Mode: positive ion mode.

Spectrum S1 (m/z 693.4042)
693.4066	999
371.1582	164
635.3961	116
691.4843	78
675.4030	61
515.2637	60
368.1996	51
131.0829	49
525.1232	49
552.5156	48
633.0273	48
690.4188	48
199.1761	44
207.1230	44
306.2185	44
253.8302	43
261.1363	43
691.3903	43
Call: Best ion formula, uncertain: C32H62NaO14+. This ion alone may not settle the call. RT 5.6 min.

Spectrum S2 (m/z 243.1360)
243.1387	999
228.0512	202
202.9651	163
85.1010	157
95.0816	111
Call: Best ion formula, uncertain: C14H20NaO2+. A better scan would help confirm this. RT 5.7 min.

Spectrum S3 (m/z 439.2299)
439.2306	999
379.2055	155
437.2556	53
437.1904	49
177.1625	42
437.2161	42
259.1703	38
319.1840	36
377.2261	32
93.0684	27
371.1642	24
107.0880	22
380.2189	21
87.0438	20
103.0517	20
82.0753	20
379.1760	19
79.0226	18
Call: Best ion formula, uncertain: C21H36NaO8+. A better scan would help confirm this. RT 5.7 min.

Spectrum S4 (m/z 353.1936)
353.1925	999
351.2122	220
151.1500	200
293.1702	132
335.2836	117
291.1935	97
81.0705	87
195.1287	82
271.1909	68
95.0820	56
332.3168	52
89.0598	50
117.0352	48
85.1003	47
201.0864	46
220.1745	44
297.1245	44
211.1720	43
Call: Ion formula C17H30NaO6+; adduct and structure open. A better scan would help confirm this. RT 5.8 min.

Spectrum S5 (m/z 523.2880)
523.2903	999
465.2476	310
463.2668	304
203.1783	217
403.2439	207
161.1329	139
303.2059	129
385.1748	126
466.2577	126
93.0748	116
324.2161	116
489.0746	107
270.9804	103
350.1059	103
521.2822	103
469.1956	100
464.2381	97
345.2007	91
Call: Best ion formula, uncertain: C26H44NaO9+. RT 5.8 min.

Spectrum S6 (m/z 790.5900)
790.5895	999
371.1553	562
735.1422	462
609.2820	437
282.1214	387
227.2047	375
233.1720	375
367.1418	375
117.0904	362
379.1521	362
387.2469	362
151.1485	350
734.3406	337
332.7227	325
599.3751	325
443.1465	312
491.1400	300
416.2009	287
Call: Best ion formula, uncertain: C39H84NO14+. A better scan would help confirm this. Some main peaks are unassigned, so the spectrum may be mixed. RT 5.8 min.

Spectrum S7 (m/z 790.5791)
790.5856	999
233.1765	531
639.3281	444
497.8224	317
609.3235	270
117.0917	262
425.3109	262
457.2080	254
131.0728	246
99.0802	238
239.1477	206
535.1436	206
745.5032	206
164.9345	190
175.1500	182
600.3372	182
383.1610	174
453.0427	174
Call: Low-mass fragments fit 117.0917 C6H13O2+. No confident formula. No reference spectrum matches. RT 5.8 min.

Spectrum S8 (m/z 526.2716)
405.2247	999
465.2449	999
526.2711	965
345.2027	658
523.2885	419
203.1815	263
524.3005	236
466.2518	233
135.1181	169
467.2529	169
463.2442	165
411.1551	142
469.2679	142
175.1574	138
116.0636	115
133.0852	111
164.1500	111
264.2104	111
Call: Neutral losses: C2H4O2 to 466.2518. No confident formula. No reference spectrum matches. RT 5.8 min.

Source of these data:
Source: Homo sapiens
MS platform: maXis
Study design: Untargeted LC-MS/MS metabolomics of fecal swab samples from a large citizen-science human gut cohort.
Clinical group: healthy
Material: feces
Extract: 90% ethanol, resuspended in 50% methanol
Project: AmericanGut3K dataset
